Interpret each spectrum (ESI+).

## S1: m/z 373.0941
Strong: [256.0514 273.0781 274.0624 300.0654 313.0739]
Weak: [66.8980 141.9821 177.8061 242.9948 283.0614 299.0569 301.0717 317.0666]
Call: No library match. Formula candidates: C20H13N4O4+, score 0.33. RT 131 s.

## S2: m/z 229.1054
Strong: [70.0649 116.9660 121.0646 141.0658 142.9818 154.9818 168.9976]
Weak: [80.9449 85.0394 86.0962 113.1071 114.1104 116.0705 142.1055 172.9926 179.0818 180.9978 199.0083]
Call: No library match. Formula: undetermined. Low-mass fragments fit 121.0646 C8H9O+, 113.1071 C6H13N2+, 86.0962 C5H12N+, 85.0394 C3H5N2O+, 70.0649 C4H8N+. RT 131 s.

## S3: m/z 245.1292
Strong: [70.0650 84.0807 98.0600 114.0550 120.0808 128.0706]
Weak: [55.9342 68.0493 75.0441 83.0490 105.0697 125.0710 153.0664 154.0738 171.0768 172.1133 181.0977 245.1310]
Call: [M+H]+ of C14H16N2O2; probably cyclo(L-Phe-D-Pro), O=C1NC(Cc2ccccc2)C(=O)N2CCCC12 or a near isomer. RT 131 s.
Ranked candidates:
  cyclo(L-Phe-D-Pro), O=C1NC(Cc2ccccc2)C(=O)N2CCCC12 as [M+H]+ 0.78
  Prolylyphenylalanine, O=C(O)C(Cc1ccccc1)NC(=O)C1CCCN1 as [M+H-H2O]+ 0.04
  not listed 0.18
Annotated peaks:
  245.1310 C14H17N2O2+ (precursor)
  181.0977 C9H13N2O2+
  154.0738 C7H10N2O2+•
  153.0664 C7H9N2O2+
  128.0706 C6H10NO2+
  125.0710 C6H9N2O+
  120.0808 C8H10N+
  114.0550 C5H8NO2+
  105.0697 C8H9+
  98.0600 C5H8NO+
  84.0807 C5H10N+
  83.0490 C5H7O+
  75.0441 C3H7O2+
  70.0650 C4H8N+
  68.0493 C4H6N+

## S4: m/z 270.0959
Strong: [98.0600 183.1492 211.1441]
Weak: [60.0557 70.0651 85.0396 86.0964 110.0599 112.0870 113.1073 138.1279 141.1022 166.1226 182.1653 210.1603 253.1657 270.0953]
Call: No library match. Formula: undetermined. Low-mass fragments fit 166.1226 C10H16NO+, 98.0600 C5H8NO+, 86.0964 C5H12N+, 70.0651 C4H8N+. RT 133 s.

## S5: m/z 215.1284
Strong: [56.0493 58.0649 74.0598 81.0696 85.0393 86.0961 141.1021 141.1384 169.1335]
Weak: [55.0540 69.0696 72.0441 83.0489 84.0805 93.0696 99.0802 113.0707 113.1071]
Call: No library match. Formula: undetermined. Mass differences fit C6H10O4 to 69.0696. Low-mass fragments fit 169.1335 C9H17N2O+, 113.1071 C6H13N2+, 99.0802 C6H11O+, 93.0696 C7H9+, 86.0961 C5H12N+, 84.0805 C5H10N+, 83.0489 C5H7O+, 81.0696 C6H9+, 69.0696 C5H9+, 58.0649 C3H8N+, 56.0493 C3H6N+, 55.0540 C4H7+. RT 134 s.

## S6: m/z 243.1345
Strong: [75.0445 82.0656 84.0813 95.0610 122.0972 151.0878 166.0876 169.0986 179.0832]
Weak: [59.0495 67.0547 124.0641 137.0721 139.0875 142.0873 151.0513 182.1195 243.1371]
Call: Ion formula probably C11H19N2O4+. This scan alone may not settle the call. RT 134 s.

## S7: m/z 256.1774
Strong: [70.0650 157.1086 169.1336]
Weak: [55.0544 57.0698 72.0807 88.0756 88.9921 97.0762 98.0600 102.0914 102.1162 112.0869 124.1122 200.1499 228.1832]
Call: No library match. Formula candidates: C11H22N5O2+, score 0.75. If right, neutral C11H21N5O2, [M+H]+. Assuming C11H22N5O2+: main product ions: 200.1499 C8H18N5O+, 169.1336 C9H17N2O+, 157.1086 C6H13N4O+, 124.1122 C8H14N+, 112.0869 C5H10N3+, 102.0914 C5H12NO+, 98.0600 C5H8NO+, 97.0762 C5H9N2+, 88.0756 C4H10NO+, 72.0807 C4H10N+, 70.0650 C4H8N+, 57.0698 C4H9+, 55.0544 C4H7+. RT 135 s.

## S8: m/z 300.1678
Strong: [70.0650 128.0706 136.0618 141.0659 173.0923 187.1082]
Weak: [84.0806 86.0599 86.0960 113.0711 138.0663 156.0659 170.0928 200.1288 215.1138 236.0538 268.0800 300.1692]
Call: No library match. Formula candidates: C12H22N5O4+, score 0.09. Low-mass fragments fit 173.0923 C7H13N2O3+, 141.0659 C6H9N2O2+, 138.0663 C6H8N3O+, 136.0618 C5H6N5+, 128.0706 C6H10NO2+, 113.0711 C5H9N2O+, 86.0960 C5H12N+, 86.0599 C4H8NO+, 84.0806 C5H10N+, 70.0650 C4H8N+. RT 136 s.

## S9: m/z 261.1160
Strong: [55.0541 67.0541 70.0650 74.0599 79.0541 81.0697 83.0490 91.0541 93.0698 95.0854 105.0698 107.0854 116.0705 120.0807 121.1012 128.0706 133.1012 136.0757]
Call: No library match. Formula candidates: C15H18ClN2+, score 0.21. Low-mass fragments fit 133.1012 C10H13+, 121.1012 C9H13+, 120.0807 C8H10N+, 107.0854 C8H11+, 105.0698 C8H9+, 95.0854 C7H11+, 93.0698 C7H9+, 91.0541 C7H7+, 83.0490 C5H7O+, 81.0697 C6H9+, 79.0541 C6H7+, 74.0599 C3H8NO+, 70.0650 C4H8N+, 67.0541 C5H7+, 55.0541 C4H7+. RT 137 s.

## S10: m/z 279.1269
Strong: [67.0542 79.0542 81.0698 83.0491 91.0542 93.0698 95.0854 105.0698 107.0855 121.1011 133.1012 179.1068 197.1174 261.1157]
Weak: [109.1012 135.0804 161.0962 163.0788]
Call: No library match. Formula candidates: C12H23O5S+, score 0.84. If right, neutral C12H22O5S, [M+H]+. Assuming C12H23O5S+: assigned ions: 261.1157 C12H21O4S+, 197.1174 C11H17O3+, 179.1068 C11H15O2+, 163.0788 C7H15O2S+, 161.0962 C11H13O+, 135.0804 C9H11O+, 133.1012 C10H13+, 121.1011 C9H13+, 109.1012 C8H13+, 107.0855 C8H11+, 105.0698 C8H9+, 95.0854 C7H11+, 93.0698 C7H9+, 91.0542 C7H7+, 83.0491 C5H7O+, 81.0698 C6H9+, 79.0542 C6H7+, 67.0542 C5H7+. Mass differences fit H2O to 261.1157. RT 138 s.

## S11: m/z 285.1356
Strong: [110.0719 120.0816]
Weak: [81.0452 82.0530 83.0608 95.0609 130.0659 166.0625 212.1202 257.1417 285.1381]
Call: [M+H]+ of C15H16N4O2; probably CYCLO(-HIS-PHE), O=C1NC(Cc2cnc[nH]2)C(=O)NC1Cc1ccccc1 or a near isomer. Class: Carboxylic acids and derivatives. RT 140 s.
Ranked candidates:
  CYCLO(-HIS-PHE), O=C1NC(Cc2cnc[nH]2)C(=O)NC1Cc1ccccc1 as [M+H]+ 0.71
  Phe-his, NC(Cc1ccccc1)C(=O)NC(Cc1cnc[nH]1)C(=O)O as [M+H-H2O]+ 0.09
  not listed 0.20
Annotated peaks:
  120.0816 C8H10N+
  110.0719 C5H8N3+
  83.0608 C4H7N2+

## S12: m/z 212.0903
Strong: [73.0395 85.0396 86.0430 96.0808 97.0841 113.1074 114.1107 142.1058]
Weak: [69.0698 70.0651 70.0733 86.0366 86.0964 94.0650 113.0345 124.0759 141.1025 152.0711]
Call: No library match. Formula: undetermined. Low-mass fragments fit 152.0711 C8H10NO2+, 124.0759 C7H10NO+, 96.0808 C6H10N+, 94.0650 C6H8N+, 86.0964 C5H12N+, 73.0395 C2H5N2O+, 70.0651 C4H8N+, 69.0698 C5H9+. RT 141 s.

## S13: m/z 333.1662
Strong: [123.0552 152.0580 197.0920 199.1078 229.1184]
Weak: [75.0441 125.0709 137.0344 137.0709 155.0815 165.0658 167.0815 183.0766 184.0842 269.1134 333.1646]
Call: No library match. Formula: undetermined. Low-mass fragments fit 167.0815 C8H11N2O2+, 155.0815 C7H11N2O2+, 123.0552 C6H7N2O+, 75.0441 C3H7O2+. RT 141 s.

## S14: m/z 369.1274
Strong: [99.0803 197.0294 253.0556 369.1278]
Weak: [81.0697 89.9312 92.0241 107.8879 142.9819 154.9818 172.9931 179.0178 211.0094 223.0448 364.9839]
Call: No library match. Formula candidates: C14H22N2NaO8+, score 0.52. If right, neutral C14H22N2O8, [M+Na]+. Assuming C14H22N2NaO8+: fragments: 223.0448 C7H11O8+, 197.0294 C5H9O8+, 179.0178 C5H7O7+, 154.9818 C2H3O8+, 142.9819 CH3O8+, 99.0803 C6H11O+, 81.0697 C6H9+. RT 142 s.

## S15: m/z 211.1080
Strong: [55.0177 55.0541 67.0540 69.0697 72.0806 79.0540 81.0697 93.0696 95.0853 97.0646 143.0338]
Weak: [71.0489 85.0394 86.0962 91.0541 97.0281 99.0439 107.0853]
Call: Likely formula C10H14N2O3 ([M+H]+, ion C10H15N2O3+). RT 142 s.
Annotated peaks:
  107.0853 C8H11+
  99.0439 C5H7O2+
  97.0646 C6H9O+
  97.0281 C5H5O2+
  95.0853 C7H11+
  93.0696 C7H9+
  91.0541 C7H7+
  86.0962 C5H12N+
  85.0394 C3H5N2O+
  81.0697 C6H9+
  79.0540 C6H7+
  72.0806 C4H10N+
  71.0489 C4H7O+
  69.0697 C5H9+
  67.0540 C5H7+
  55.0541 C4H7+
  55.0177 C3H3O+

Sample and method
Source: Streptomyces coelicolor
Instrument: Orbitrap ID-X
Preparation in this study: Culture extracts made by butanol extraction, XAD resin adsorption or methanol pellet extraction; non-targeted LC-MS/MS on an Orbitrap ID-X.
Method: Orbitrap ID-X LC-MS/MS
Extract: butanol
Dataset: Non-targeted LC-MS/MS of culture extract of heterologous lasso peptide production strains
